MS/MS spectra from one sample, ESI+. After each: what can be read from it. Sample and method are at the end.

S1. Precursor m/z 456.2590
OTHER PEAKS (≤ 15 %): 79.0548, 81.0342 [C5H5O+], 81.0706, 83.0497 [C5H7O+], 85.0290 [C4H5O2+], 93.0705, 95.0497 [C6H7O+], 95.0857, 99.0445 [C5H7O2+], 107.0860, 109.0288 [C6H5O2+], 109.0650, 109.1016 [C8H13+], 111.0444 [C6H7O2+], 119.0493 [C8H7O+], 121.0650 [C8H9O+], 121.1013, 127.0390 [C6H7O3+], 129.0548 [C6H9O3+], 137.0963, 139.1117 [C9H15O+], 147.0653 [C6H11O4+], 155.1068 [C9H15O2+], 157.1220, 173.1174 [C9H17O3+], 283.1539 [C15H23O5+], 301.1646 [C15H25O6+]
MAIN PEAKS (> 15 %): 105.0703 [C8H9+]
ID: Ion C23H38NO8+, likely [M+NH4]+ of C23H34O8; structure open. (p = 0.81). RT = 510 s

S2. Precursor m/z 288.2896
OTHER PEAKS (≤ 15 %): 79.0549 [C6H7+], 81.0706 [C6H9+], 83.0862 [C6H11+], 85.0655 [C5H9O+], 85.1017 [C6H13+], 88.0762 [C4H10NO+], 93.0704 [C7H9+], 95.0860 [C7H11+], 107.0860 [C8H11+], 109.0651, 109.1016 [C8H13+], 113.0598, 119.0858, 121.1015, 123.1170 [C9H15+], 127.0755, 133.1012, 137.0961, 147.1171, 189.1637, 207.1742, 221.1532, 235.1694, 239.1647, 253.1795, 271.1907
MAIN PEAKS (> 15 %): 106.0867 [C4H12NO2+], 288.2897 [precursor]
ID: Best ion formula, uncertain: C17H38NO2+. (p = 0.89). RT = 558 s.
Chance of each structure for C17H34O2 [M+NH4]+: Methyl hexadecanoate, CCCCCCCCCCCCCCCC(=O)OC (0.30); FA 17:0, CCCCCCCCCCCCCCCCC(=O)O (0.11); not listed (0.59)

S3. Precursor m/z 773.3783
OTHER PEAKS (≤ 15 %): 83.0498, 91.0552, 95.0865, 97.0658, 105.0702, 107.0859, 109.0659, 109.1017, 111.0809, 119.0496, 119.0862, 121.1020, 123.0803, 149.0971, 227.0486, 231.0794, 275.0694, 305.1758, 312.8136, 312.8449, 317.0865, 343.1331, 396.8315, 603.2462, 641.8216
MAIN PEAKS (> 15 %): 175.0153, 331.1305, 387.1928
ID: Low-mass fragments fit 109.1017 C8H13+, 83.0498 C5H7O+. RT = 573 s

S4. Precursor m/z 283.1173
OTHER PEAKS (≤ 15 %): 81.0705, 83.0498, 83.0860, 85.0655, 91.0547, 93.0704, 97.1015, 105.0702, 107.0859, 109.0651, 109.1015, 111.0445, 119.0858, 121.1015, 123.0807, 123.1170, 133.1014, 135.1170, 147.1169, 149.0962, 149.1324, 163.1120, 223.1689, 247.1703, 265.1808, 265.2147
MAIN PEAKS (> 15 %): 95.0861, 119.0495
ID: Ranked ion formulas (unconfirmed): C14H19O6+ (score 0.84, explains 92%). Top candidate: [M+H]+ of C14H18O6. If C14H19O6+: fragment formulas: 163.1120 C11H15O+, 149.1324 C11H17+, 149.0962 C10H13O+, 147.1169 C11H15+, 135.1170 C10H15+, 133.1014 C10H13+, 123.1170 C9H15+, 119.0858 C9H11+, 119.0495 C8H7O+, 111.0445 C6H7O2+, 109.1015 C8H13+, 109.0651 C7H9O+, 107.0859 C8H11+, 105.0702 C8H9+, 97.1015 C7H13+, 95.0861 C7H11+, 93.0704 C7H9+, 91.0547 C7H7+, 85.0655 C5H9O+, 83.0860 C6H11+, 83.0498 C5H7O+, 81.0705 C6H9+. RT = 569 s

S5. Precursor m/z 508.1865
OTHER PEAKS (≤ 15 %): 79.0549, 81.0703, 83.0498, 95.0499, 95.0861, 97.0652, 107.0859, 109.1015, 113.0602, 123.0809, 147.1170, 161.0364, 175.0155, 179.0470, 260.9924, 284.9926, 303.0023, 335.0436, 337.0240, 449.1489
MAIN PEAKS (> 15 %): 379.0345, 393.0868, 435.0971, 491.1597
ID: Low-mass fragments fit 147.1170 C11H15+, 83.0498 C5H7O+, 79.0549 C6H7+. Ranked ion formulas (unconfirmed): C21H36NO9P2+ (score 0.13, explains 97%). RT = 566 s

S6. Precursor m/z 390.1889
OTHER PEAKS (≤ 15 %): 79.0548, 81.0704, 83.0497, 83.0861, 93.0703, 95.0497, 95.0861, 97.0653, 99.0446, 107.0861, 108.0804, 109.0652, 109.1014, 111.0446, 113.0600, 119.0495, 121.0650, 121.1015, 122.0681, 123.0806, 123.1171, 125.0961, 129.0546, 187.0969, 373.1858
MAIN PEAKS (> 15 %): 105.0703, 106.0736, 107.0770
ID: Low-mass fragments fit 121.0650 C8H9O+, 105.0703 C8H9+, 95.0861 C7H11+, 93.0703 C7H9+. RT = 538 s

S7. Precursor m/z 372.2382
OTHER PEAKS (≤ 15 %): 95.0860, 97.0653 [C6H9O+], 109.1016 [C8H13+], 119.0857 [C9H11+], 123.0807, 137.0961 [C9H13O+], 151.0389 [C8H7O3+], 169.0496, 193.0859, 197.0808 [C10H13O4+], 207.1374, 209.1534 [C13H21O2+], 221.1171, 235.0965, 239.1277 [C13H19O4+], 249.1485, 253.1434 [C14H21O4+], 263.1638, 269.2665, 309.2057, 355.2115 [C19H31O6+ (loss of NH3)]
MAIN PEAKS (> 15 %): 165.0911 [C10H13O2+], 179.1068 [C11H15O2+], 207.1017, 225.1122 [C12H17O4+], 291.1591 [C17H23O4+ (loss of C2H11NO2)], 309.1705 [C17H25O5+ (loss of C2H9NO)], 337.2009 [C19H29O5+ (loss of H2O + NH3)]
ID: Ion C19H34NO6+, likely [M+NH4]+ of C19H30O6; structure open. (p = 0.97). RT = 580 s

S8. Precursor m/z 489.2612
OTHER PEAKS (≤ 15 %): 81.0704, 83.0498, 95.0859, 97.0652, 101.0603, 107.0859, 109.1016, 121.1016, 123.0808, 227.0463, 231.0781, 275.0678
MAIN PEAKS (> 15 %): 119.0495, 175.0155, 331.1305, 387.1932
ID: Ranked ion formulas (unconfirmed): C24H42O8P+ (score 0.82, explains 97%); C29H38NaO5+ (score 0.12, explains 97%). Top candidate: [M+H]+ of C24H41O8P. If C24H42O8P+: main product ions: 387.1932 C19H32O6P+, 331.1305 C15H24O6P+, 275.0678 C11H16O6P+, 231.0781 C10H16O4P+, 175.0155 C6H8O4P+, 119.0495 C8H7O+, 83.0498 C5H7O+. RT = 575 s

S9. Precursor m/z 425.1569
OTHER PEAKS (≤ 15 %): 83.0498, 91.0546, 95.0497, 109.0650, 113.0601 [C6H9O2+], 131.0704, 137.0597, 153.0524, 267.1229 [C14H19O5+], 289.1045 [C14H18NaO5+], 407.1476
MAIN PEAKS (> 15 %): 119.0494 [C8H7O+], 425.1572 [precursor]
ID: Ion C22H26NaO7+, likely [M+Na]+ of C22H26O7; structure open. (p = 0.83). RT = 512 s

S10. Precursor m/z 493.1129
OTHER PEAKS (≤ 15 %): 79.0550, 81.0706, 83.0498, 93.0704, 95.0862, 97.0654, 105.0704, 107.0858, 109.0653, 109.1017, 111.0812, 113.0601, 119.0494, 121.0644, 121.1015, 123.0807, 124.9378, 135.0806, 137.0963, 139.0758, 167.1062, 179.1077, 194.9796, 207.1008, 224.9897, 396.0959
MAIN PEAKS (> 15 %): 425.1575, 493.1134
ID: Low-mass fragments fit 107.0858 C8H11+, 95.0862 C7H11+, 83.0498 C5H7O+, 81.0706 C6H9+. RT = 497 s

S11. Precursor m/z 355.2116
OTHER PEAKS (≤ 15 %): 97.0653 [C6H9O+], 105.0703 [C8H9+], 109.0653 [C7H9O+], 111.0807 [C7H11O+], 123.0811, 123.1172 [C9H15+], 133.1013 [C10H13+], 149.1329 [C11H17+], 151.0387 [C8H7O3+], 221.1173 [C13H17O3+], 235.0961, 263.1643 [C16H23O3+ (loss of C3H8O3)], 291.1581
MAIN PEAKS (> 15 %): 81.0706 [C6H9+], 93.0704 [C7H9+], 95.0861 [C7H11+], 107.0858 [C8H11+], 109.1015 [C8H13+], 119.0494 [C8H7O+], 119.0859 [C9H11+], 121.1013, 137.0961 [C9H13O+], 165.0911 [C10H13O2+], 179.1066 [C11H15O2+], 207.1016 [C12H15O3+], 225.1119 [C12H17O4+], 281.1381, 355.2066
ID: Best ion formula, uncertain: C19H31O6+. (p = 0.83). RT = 583 s

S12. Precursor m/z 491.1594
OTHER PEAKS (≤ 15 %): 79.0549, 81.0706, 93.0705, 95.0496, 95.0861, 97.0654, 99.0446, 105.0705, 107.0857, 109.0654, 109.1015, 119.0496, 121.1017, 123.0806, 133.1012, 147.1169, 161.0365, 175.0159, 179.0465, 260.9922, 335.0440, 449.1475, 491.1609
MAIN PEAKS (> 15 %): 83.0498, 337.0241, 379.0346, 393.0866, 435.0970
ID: Neutral losses: C4H8 to 435.0970. Low-mass fragments fit 147.1169 C11H15+, 109.1015 C8H13+, 109.0654 C7H9O+, 107.0857 C8H11+, 95.0861 C7H11+, 83.0498 C5H7O+, 81.0706 C6H9+, 79.0549 C6H7+. RT = 566 s

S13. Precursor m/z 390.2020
OTHER PEAKS (≤ 15 %): 81.0704, 83.0498, 93.0705, 95.0860, 109.1014, 113.0598, 176.0187, 177.0198, 178.0230, 261.0523 [C12H9N2O5+], 333.1367
MAIN PEAKS (> 15 %): 175.0156, 231.0782, 317.1150 [C16H17N2O5+ (loss of C4H11N)], 334.1389, 373.1775 [C20H25N2O5+ (loss of NH3)]
ID: Best ion formula, uncertain: C20H28N3O5+. (p = 0.89). RT = 573 s

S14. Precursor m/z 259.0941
OTHER PEAKS (≤ 15 %): 79.0548 [C6H7+], 81.0705 [C6H9+], 85.0653 [C5H9O+], 91.0548 [C7H7+], 93.0704 [C7H9+], 95.0859 [C7H11+], 97.0652 [C6H9O+], 99.0446 [C5H7O2+], 99.0809 [C6H11O+], 105.0704 [C8H9+], 107.0859 [C8H11+], 109.0652 [C7H9O+], 109.1015 [C8H13+], 111.0806 [C7H11O+], 113.0600 [C6H9O2+], 119.0856 [C9H11+], 121.0650 [C8H9O+], 121.1017, 123.0807, 131.0854 [C10H11+], 135.1170 [C10H15+], 139.0755 [C8H11O2+], 159.0802 [C11H11O+], 167.0700 [C9H11O3+ (loss of C4H5NaO)], 181.1017, 224.1729, 241.1225
MAIN PEAKS (> 15 %): 259.0943 [precursor]
ID: Best ion formula, uncertain: C13H16NaO4+. The call may need more than this one scan. (p = 0.68). RT = 474 s

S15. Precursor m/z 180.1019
OTHER PEAKS (≤ 15 %): 97.9918, 108.0813, 112.0510, 116.0022, 120.0446 [C7H6NO+ (loss of C3H8O)]
MAIN PEAKS (> 15 %): 137.0472 [C7H7NO2+•], 152.0707 [C8H10NO2+ (loss of C2H4)], 165.0785 [C9H11NO2+•], 180.1019 [precursor]
ID: [M+H]+ of C10H13NO2; best candidate, uncertain: ethyl 4-(methylamino)benzoate, CCOC(=O)c1ccc(NC)cc1. (p = 0.54). RT = 479 s.
Chance of each structure for C10H13NO2 [M+H]+: ethyl 4-(methylamino)benzoate, CCOC(=O)c1ccc(NC)cc1 (0.54); not listed (0.46)

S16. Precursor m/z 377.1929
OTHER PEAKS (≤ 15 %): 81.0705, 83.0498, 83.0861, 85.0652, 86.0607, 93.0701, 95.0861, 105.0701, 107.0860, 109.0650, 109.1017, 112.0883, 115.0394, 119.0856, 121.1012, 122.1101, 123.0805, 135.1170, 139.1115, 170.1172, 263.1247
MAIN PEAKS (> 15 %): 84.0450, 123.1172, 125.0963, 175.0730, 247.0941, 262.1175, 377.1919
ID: Low-mass fragments fit 135.1170 C10H15+, 125.0963 C8H13O+, 123.1172 C9H15+, 119.0856 C9H11+, 115.0394 C5H7O3+, 109.1017 C8H13+, 109.0650 C7H9O+, 107.0860 C8H11+, 105.0701 C8H9+, 95.0861 C7H11+, 93.0701 C7H9+, 86.0607 C4H8NO+, 85.0652 C5H9O+, 84.0450 C4H6NO+, 83.0861 C6H11+, 83.0498 C5H7O+, 81.0705 C6H9+. RT = 582 s

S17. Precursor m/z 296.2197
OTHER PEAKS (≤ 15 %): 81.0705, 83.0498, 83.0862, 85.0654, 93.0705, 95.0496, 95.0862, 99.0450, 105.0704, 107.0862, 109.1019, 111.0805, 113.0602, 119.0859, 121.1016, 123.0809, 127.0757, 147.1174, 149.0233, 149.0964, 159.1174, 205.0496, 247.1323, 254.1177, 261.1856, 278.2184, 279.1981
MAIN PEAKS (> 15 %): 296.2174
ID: Low-mass fragments fit 95.0862 C7H11+, 95.0496 C6H7O+, 93.0705 C7H9+, 85.0654 C5H9O+, 83.0862 C6H11+, 83.0498 C5H7O+, 81.0705 C6H9+. RT = 561 s

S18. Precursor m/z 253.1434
MAIN PEAKS (> 15 %): 81.0705 [C6H9+], 83.0862 [C6H11+], 93.0704 [C7H9+], 95.0497 [C6H7O+], 95.0861 [C7H11+], 105.0704 [C8H9+], 107.0859 [C8H11+], 109.1016 [C8H13+], 119.0858 [C9H11+], 121.1015, 123.0807, 123.1169 [C9H15+], 125.0963 [C8H13O+], 133.1012 [C10H13+], 135.1168 [C10H15+], 137.0962 [C9H13O+], 147.1169 [C11H15+], 159.1169 [C12H15+ (loss of C2H6O4)], 175.1481 [C13H19+ (loss of CH2O4)], 177.1274 [C12H17O+ (loss of C2H4O3)], 179.1067 [C11H15O2+ (loss of C3H6O2)], 189.1638, 193.1587, 199.1481, 217.1585, 225.1115, 235.1693, 253.1437 [precursor]
ID: Ion formula C14H21O4+; adduct and structure open. This ion alone may not settle the call. (p = 0.98). RT = 522 s

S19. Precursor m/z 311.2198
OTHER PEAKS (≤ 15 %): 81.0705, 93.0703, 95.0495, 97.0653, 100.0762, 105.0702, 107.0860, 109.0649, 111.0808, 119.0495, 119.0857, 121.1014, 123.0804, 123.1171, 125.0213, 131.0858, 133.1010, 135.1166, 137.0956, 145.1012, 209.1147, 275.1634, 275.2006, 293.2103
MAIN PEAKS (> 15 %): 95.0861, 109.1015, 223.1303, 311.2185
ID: Neutral losses: H2O to 293.2103, 2 H2O to 275.2006. Low-mass fragments fit 111.0808 C7H11O+, 109.1015 C8H13+, 109.0649 C7H9O+, 107.0860 C8H11+, 105.0702 C8H9+, 100.0762 C5H10NO+, 97.0653 C6H9O+, 95.0861 C7H11+, 95.0495 C6H7O+, 93.0703 C7H9+, 81.0705 C6H9+. RT = 524 s

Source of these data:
Study organism: Lingulodinium
Instrument: Q Exactive
Study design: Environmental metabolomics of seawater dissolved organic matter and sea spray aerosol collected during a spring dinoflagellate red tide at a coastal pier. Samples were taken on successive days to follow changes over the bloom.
Setting: coastal pier, red tide bloom
Method: positive mode
Material: sea spray aerosol (PPL extracted)
Project: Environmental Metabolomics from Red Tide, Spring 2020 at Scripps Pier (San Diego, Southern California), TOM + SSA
